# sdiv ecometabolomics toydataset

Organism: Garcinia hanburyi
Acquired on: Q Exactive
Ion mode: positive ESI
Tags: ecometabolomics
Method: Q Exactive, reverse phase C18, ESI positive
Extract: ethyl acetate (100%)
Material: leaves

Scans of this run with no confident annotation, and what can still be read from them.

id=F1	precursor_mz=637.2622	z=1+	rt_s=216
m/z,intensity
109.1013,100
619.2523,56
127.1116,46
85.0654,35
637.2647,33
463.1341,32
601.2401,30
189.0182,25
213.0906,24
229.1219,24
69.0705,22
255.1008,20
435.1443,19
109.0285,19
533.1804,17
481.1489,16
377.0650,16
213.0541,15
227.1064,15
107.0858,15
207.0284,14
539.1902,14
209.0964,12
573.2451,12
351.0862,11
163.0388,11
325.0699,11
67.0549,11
Best ion formula, uncertain: C35H41O11+.
Annotated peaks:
- 67.0549 C5H7+
- 69.0705 C5H9+
- 85.0654 C5H9O+
- 107.0858 C8H11+
- 109.0285 C6H5O2+
- 109.1013 C8H13+
- 127.1116 C8H15O+
- 163.0388 C9H7O3+
- 207.0284 C10H7O5+
- 209.0964 C15H13O+
- 213.0541 C13H9O3+
- 213.0906 C14H13O2+
- 227.1064 C15H15O2+
- 229.1219 C15H17O2+
- 255.1008 C16H15O3+
- 325.0699 C18H13O6+
- 351.0862 C20H15O6+
- 377.0650 C21H13O7+
- 435.1443 C25H23O7+
- 481.1489 C26H25O9+
- 533.1804 C30H29O9+
- 539.1902 C29H31O10+ (loss of C6H10O)
- 619.2523 C35H39O10+ (loss of H2O)
- 637.2647 C35H41O11+ (precursor)

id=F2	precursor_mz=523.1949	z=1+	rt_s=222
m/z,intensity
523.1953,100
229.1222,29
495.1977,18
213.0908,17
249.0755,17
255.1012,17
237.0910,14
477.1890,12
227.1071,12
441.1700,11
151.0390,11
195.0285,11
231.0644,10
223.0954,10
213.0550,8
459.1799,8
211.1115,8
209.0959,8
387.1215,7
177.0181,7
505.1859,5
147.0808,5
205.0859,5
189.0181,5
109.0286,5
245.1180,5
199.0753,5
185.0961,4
Best ion formula, uncertain: C29H31O9+.
Annotated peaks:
- 109.0286 C6H5O2+
- 147.0808 C10H11O+
- 151.0390 C8H7O3+
- 177.0181 C9H5O4+
- 185.0961 C13H13O+
- 195.0285 C9H7O5+
- 199.0753 C13H11O2+
- 205.0859 C12H13O3+
- 209.0959 C15H13O+
- 211.1115 C15H15O+
- 213.0550 C13H9O3+
- 213.0908 C14H13O2+
- 227.1071 C15H15O2+
- 229.1222 C15H17O2+
- 237.0910 C16H13O2+
- 245.1180 C15H17O3+
- 249.0755 C13H13O5+
- 255.1012 C16H15O3+
- 387.1215 C24H19O5+
- 441.1700 C28H25O5+ (loss of CH6O4)
- 459.1799 C28H27O6+ (loss of CH2O2 + H2O)
- 505.1859 C29H29O8+ (loss of H2O)
- 523.1953 C29H31O9+ (precursor)

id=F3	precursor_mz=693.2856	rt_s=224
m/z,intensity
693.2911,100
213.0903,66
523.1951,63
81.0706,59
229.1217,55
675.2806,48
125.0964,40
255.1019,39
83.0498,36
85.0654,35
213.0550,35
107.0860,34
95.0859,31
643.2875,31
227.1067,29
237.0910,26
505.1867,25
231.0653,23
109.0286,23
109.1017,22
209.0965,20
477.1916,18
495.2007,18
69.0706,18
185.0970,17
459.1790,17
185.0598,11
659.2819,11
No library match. Candidate ion formulas, none certain: C36H46NaO12+ 0.10. Low-mass fragments fit 109.1017 C8H13+, 107.0860 C8H11+, 95.0859 C7H11+, 85.0654 C5H9O+, 83.0498 C5H7O+, 81.0706 C6H9+, 69.0706 C5H9+.

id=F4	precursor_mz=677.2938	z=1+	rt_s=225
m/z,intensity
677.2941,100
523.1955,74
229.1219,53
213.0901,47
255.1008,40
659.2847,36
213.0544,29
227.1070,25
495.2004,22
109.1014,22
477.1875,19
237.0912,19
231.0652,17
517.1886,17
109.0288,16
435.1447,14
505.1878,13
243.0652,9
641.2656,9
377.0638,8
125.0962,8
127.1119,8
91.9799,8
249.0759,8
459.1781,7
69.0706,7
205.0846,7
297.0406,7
Likely formula C38H44O11 ([M+H]+, ion C38H45O11+).
Annotated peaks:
- 69.0706 C5H9+
- 109.0288 C6H5O2+
- 109.1014 C8H13+
- 125.0962 C8H13O+
- 127.1119 C8H15O+
- 213.0544 C13H9O3+
- 227.1070 C15H15O2+
- 229.1219 C15H17O2+
- 231.0652 C13H11O4+
- 237.0912 C16H13O2+
- 243.0652 C14H11O4+
- 249.0759 C13H13O5+
- 255.1008 C16H15O3+
- 297.0406 C16H9O6+
- 435.1447 C25H23O7+
- 495.2004 C28H31O8+
- 505.1878 C29H29O8+
- 517.1886 C30H29O8+
- 523.1955 C29H31O9+
- 659.2847 C38H43O10+ (loss of H2O)
- 677.2941 C38H45O11+ (precursor)

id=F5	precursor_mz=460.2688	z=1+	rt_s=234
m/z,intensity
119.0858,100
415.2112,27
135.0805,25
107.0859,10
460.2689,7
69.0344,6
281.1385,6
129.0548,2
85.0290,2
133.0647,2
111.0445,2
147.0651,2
Best ion formula, uncertain: C26H38NO6+. A better scan would help confirm this.
Annotated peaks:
- 69.0344 C4H5O+
- 107.0859 C8H11+
- 119.0858 C9H11+
- 135.0805 C9H11O+
- 281.1385 C15H21O5+
- 415.2112 C24H31O6+ (loss of C2H7N)
- 460.2689 C26H38NO6+ (precursor)

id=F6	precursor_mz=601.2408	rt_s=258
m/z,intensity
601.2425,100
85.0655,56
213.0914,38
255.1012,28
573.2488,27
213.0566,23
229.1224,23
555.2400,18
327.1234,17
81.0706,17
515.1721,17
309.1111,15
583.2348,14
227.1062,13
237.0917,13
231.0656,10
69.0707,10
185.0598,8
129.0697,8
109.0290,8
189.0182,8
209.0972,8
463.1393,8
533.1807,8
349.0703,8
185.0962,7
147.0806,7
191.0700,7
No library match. Candidate ion formulas, none certain: C33H38NaO9+ 0.15. Precursor loses CO to 573.2488, C5H8 to 533.1807. Low-mass fragments fit 129.0697 C10H9+, 109.0290 C6H5O2+, 85.0655 C5H9O+, 81.0706 C6H9+, 69.0707 C5H9+.

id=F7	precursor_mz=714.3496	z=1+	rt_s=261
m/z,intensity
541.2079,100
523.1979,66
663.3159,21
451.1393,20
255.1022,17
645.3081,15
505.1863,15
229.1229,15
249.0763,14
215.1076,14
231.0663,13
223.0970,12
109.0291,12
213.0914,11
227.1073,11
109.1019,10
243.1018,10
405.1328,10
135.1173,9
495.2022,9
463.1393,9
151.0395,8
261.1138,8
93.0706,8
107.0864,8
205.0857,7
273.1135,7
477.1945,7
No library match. Candidate ion formulas, none certain: C38H52NO12+ 0.23. Low-mass fragments fit 135.1173 C10H15+, 109.1019 C8H13+, 109.0291 C6H5O2+, 107.0864 C8H11+, 93.0706 C7H9+.

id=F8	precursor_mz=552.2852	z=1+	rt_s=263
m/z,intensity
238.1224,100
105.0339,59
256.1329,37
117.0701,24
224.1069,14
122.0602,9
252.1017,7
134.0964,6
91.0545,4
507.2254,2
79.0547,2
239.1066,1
Likely formula C34H34N2O4 ([M+NH4]+, ion C34H38N3O4+).
Annotated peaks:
- 105.0339 C7H5O+
- 117.0701 C9H9+
- 122.0602 C7H8NO+
- 134.0964 C9H12N+
- 224.1069 C15H14NO+
- 238.1224 C16H16NO+
- 252.1017 C16H14NO2+
- 256.1329 C16H18NO2+
Possible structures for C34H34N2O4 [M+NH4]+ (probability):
- O=C(NC(COC(=O)C(CCCc1ccccc1)NC(=O)c1ccccc1)Cc1ccccc1)c1ccccc1 (in silico) (0.14)
- other (0.86)

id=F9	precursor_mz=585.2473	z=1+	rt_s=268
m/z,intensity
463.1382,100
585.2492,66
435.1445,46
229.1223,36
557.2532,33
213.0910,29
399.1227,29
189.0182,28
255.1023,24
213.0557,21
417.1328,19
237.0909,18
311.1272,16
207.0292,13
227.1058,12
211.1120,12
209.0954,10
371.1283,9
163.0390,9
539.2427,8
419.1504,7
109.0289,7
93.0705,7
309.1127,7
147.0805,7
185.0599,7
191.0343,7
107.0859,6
Best ion formula, uncertain: C35H37O8+.
Annotated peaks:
- 93.0705 C7H9+
- 107.0859 C8H11+
- 109.0289 C6H5O2+
- 147.0805 C10H11O+
- 163.0390 C9H7O3+
- 185.0599 C12H9O2+
- 191.0343 C10H7O4+
- 207.0292 C10H7O5+
- 209.0954 C15H13O+
- 211.1120 C15H15O+
- 213.0557 C13H9O3+
- 213.0910 C14H13O2+
- 229.1223 C15H17O2+
- 237.0909 C16H13O2+
- 255.1023 C16H15O3+
- 309.1127 C19H17O4+
- 311.1272 C19H19O4+
- 371.1283 C24H19O4+
- 399.1227 C25H19O5+
- 417.1328 C25H21O6+
- 419.1504 C25H23O6+
- 435.1445 C25H23O7+
- 463.1382 C26H23O8+
- 539.2427 C34H35O6+ (loss of CH2O2)
- 557.2532 C34H37O7+ (loss of CO)
- 585.2492 C35H37O8+ (precursor)

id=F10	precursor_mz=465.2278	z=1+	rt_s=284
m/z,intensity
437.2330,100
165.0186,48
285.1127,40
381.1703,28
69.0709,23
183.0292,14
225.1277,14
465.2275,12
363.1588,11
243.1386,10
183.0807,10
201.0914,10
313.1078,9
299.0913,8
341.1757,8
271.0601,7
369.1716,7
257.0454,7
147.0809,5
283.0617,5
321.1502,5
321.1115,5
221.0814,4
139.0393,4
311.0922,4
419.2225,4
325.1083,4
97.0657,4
Likely formula C28H32O6 ([M+H]+, ion C28H33O6+).
Annotated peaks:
- 69.0709 C5H9+
- 139.0393 C7H7O3+
- 147.0809 C10H11O+
- 165.0186 C8H5O4+
- 183.0292 C8H7O5+
- 183.0807 C13H11O+
- 201.0914 C13H13O2+
- 221.0814 C12H13O4+
- 225.1277 C16H17O+
- 243.1386 C16H19O2+
- 257.0454 C14H9O5+
- 271.0601 C15H11O5+
- 283.0617 C16H11O5+
- 285.1127 C17H17O4+
- 299.0913 C17H15O5+
- 313.1078 C18H17O5+
- 321.1115 C20H17O4+
- 321.1502 C21H21O3+
- 341.1757 C21H25O4+
- 363.1588 C23H23O4+
- 369.1716 C22H25O5+ (loss of C6H8O)
- 381.1703 C23H25O5+ (loss of C5H8O)
- 437.2330 C27H33O5+ (loss of CO)
- 465.2275 C28H33O6+ (precursor)
Possible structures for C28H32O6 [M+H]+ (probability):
- CC(C)=CCC12OC(C)(C)C3CC(C=C4C(=O)c5c(O)cc6c(c5OC431)C(C)(C)C(C)O6)C2=O (0.32)
- CC(C)=CCC12OC(C)(C)C3CC(C=C4C(=O)c5c(O)cc6c(c5OC431)CCC(C)(C)O6)C2=O (0.23)
- bractatin, C=CC(C)(C)c1c(O)cc(O)c2c1OC13C(=CC4CC1C(C)(C)OC3(CC=C(C)C)C4=O)C2=O (0.10)
- other (0.35)

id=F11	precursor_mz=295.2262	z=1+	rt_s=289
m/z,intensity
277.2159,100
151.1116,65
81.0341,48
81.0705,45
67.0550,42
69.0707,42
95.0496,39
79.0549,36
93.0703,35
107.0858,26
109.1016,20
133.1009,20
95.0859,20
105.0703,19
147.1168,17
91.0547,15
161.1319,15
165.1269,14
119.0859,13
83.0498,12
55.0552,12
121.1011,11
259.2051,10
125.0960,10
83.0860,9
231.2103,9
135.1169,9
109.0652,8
Probably FA 18:3;O, C18H30O3, as [M+H]+.
Annotated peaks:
- 55.0552 C4H7+
- 67.0550 C5H7+
- 69.0707 C5H9+
- 79.0549 C6H7+
- 81.0341 C5H5O+
- 81.0705 C6H9+
- 83.0498 C5H7O+
- 83.0860 C6H11+
- 91.0547 C7H7+
- 93.0703 C7H9+
- 95.0496 C6H7O+
- 95.0859 C7H11+
- 105.0703 C8H9+
- 107.0858 C8H11+
- 109.0652 C7H9O+
- 109.1016 C8H13+
- 119.0859 C9H11+
- 121.1011 C9H13+
- 125.0960 C8H13O+
- 133.1009 C10H13+
- 135.1169 C10H15+
- 147.1168 C11H15+
- 151.1116 C10H15O+
- 165.1269 C11H17O+
- 231.2103 C17H27+ (loss of CH2O2 + H2O)
- 259.2051 C18H27O+ (loss of 2 H2O)
- 277.2159 C18H29O2+ (loss of H2O)

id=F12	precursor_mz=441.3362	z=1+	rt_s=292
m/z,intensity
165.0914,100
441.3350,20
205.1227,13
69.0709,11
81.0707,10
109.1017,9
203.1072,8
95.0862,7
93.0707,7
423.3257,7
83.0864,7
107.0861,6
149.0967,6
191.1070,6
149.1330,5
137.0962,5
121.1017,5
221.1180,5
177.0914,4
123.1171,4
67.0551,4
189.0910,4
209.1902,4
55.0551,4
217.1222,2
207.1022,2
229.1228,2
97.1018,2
[M+H]+ of C29H44O3; a weak lead is 13'-hydroxy-alpha-tocotrienol, CC(=CCCC(C)=CCCC(C)=CCCC1(C)CCc2c(C)c(O)c(C)c(C)c2O1)CO or something close to it.
Annotated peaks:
- 67.0551 C5H7+
- 69.0709 C5H9+
- 81.0707 C6H9+
- 83.0864 C6H11+
- 93.0707 C7H9+
- 95.0862 C7H11+
- 107.0861 C8H11+
- 109.1017 C8H13+
- 121.1017 C9H13+
- 123.1171 C9H15+
- 137.0962 C9H13O+
- 149.0967 C10H13O+
- 149.1330 C11H17+
- 165.0914 C10H13O2+
- 177.0914 C11H13O2+
- 189.0910 C12H13O2+
- 191.1070 C12H15O2+
- 203.1072 C13H15O2+
- 205.1227 C13H17O2+
- 221.1180 C13H17O3+
- 423.3257 C29H43O2+ (loss of H2O)
- 441.3350 C29H45O3+ (precursor)
Possible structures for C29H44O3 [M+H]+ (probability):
- 13'-hydroxy-alpha-tocotrienol, CC(=CCCC(C)=CCCC(C)=CCCC1(C)CCc2c(C)c(O)c(C)c(C)c2O1)CO (0.34)
- Vatiquinone, CC(C)=CCCC(C)=CCCC(C)=CCCC(C)(O)CCC1=C(C)C(=O)C(C)=C(C)C1=O (0.06)
- other (0.60)

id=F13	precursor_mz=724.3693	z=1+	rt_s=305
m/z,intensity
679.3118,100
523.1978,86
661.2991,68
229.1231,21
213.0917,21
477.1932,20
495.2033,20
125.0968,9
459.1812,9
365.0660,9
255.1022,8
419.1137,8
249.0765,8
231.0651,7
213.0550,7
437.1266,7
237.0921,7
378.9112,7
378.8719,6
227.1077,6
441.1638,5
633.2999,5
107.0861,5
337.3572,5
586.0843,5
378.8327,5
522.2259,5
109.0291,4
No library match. Candidate ion formulas, none certain: C40H54NO11+ 0.39. Precursor loses C2H7N to 679.3118. Low-mass fragments fit 125.0968 C8H13O+, 107.0861 C8H11+.

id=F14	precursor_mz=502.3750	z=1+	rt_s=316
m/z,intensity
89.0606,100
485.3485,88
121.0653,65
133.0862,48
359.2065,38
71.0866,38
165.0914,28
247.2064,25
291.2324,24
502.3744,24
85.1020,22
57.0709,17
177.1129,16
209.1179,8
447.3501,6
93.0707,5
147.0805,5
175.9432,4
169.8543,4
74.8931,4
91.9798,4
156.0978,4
[M+NH4]+ of C27H48O7; a weak lead is CCCCCCCCCc1ccc(OCCOCCOCCOCCOCCOCCO)cc1 or something close to it. Likely class: Benzene and substituted derivatives.
Annotated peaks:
- 57.0709 C4H9+
- 71.0866 C5H11+
- 85.1020 C6H13+
- 93.0707 C7H9+
- 121.0653 C8H9O+
- 147.0805 C10H11O+
- 165.0914 C10H13O2+
- 209.1179 C12H17O3+
- 247.2064 C17H27O+
- 359.2065 C18H31O7+
- 485.3485 C27H49O7+ (loss of NH3)
- 502.3744 C27H52NO7+ (precursor)
Possible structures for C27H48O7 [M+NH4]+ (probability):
- CCCCCCC(C)(C)c1ccc(OCCOCCOCCOCCOCCOCCO)cc1 (0.21)
- CCCCCCCCCc1ccc(OCCOCCOCCOCCOCCOCCO)cc1 (0.14)
- other (0.65)

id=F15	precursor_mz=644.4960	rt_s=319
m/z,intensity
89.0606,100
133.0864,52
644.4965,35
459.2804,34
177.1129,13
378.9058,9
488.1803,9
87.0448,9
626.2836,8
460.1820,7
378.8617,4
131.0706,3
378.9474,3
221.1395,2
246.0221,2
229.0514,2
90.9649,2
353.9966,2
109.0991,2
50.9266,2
Likely formula C32H66O11 ([M+NH4]+, ion C32H70NO11+).
Annotated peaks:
- 87.0448 C4H7O2+
- 89.0606 C4H9O2+
- 133.0864 C6H13O3+
- 177.1129 C8H17O4+
- 459.2804 C20H43O11+
- 644.4965 C32H70NO11+ (precursor)
Possible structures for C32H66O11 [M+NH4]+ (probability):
- CCCCCCCCCCCCOCCOCCOCCOCCOCCOCCOCCOCCOCCOCCO (0.37)
- CC(C)CC(C)CC(CC(C)C)OCCOCCOCCOCCOCCOCCOCCOCCOCCOCCO (0.06)
- CCCCCCCCCCC(C)OCCOCCOCCOCCOCCOCCOCCOCCOCCOCCO (in silico) (0.04)
- other (0.53)
